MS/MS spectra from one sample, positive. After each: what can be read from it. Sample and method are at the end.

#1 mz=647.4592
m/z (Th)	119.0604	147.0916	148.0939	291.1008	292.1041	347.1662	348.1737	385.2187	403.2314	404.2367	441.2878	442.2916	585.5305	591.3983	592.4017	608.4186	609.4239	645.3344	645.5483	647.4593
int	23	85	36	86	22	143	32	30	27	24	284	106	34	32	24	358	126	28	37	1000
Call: By mass alone: 147.0916 C9H11N2+, 119.0604 C7H7N2+. Observed at 475 s.

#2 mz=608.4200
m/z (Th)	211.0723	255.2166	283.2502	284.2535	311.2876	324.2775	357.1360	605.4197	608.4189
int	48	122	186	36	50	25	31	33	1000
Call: Tentative composition C31H64NO6P2+. This scan alone may not settle the call. Observed at 477 s.

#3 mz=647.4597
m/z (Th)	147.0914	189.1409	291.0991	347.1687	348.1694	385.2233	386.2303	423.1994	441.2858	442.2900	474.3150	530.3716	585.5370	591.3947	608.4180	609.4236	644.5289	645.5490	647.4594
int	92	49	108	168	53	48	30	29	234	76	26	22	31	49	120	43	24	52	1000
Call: Precursor loses C4H8 to 591.3947. By mass alone: 147.0914 C9H11N2+. Observed at 473 s.

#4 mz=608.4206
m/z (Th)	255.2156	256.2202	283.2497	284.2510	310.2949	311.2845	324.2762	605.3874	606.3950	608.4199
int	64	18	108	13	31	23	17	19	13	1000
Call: Tentative composition C31H64NO6P2+. This scan alone may not settle the call. Observed at 475 s.

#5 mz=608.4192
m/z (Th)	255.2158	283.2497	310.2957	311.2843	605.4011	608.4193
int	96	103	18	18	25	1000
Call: Tentative composition C31H64NO6P2+. This scan alone may not settle the call. Observed at 474 s.

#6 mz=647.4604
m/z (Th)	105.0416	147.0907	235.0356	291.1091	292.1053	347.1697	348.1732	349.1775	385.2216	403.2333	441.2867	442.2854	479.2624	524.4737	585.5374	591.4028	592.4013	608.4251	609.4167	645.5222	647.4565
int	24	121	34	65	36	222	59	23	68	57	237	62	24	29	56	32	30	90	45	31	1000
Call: Tentative composition C42H64O3P+. The call may need more than this one scan. Observed at 477 s.

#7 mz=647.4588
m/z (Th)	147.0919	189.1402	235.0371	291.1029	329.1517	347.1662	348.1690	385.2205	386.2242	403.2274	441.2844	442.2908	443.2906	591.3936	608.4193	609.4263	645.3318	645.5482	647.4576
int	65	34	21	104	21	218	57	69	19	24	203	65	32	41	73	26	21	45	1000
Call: Precursor loses C4H8 to 591.3936. By mass alone: 147.0919 C9H11N2+. Observed at 479 s.

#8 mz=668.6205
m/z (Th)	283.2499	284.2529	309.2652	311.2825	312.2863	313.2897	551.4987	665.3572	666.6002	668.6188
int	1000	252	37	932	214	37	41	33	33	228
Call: Formula candidates: C41H82NO5+, score 0.56. Top candidate: [M+NH4]+ of C41H78O5. Observed at 483 s.

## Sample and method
Organism: Staphylococcus sp.
Mass spectrometer: impact HD
Preparation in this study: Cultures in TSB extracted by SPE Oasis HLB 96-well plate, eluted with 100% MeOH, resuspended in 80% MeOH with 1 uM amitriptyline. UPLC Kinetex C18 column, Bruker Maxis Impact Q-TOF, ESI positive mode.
Medium: TSB
Setting: human skin isolate
Material: culture extract of skin isolate
Extract: SPE HLB, 100% MeOH elution
Title: Human Skin Microbiome Isolates
Tags: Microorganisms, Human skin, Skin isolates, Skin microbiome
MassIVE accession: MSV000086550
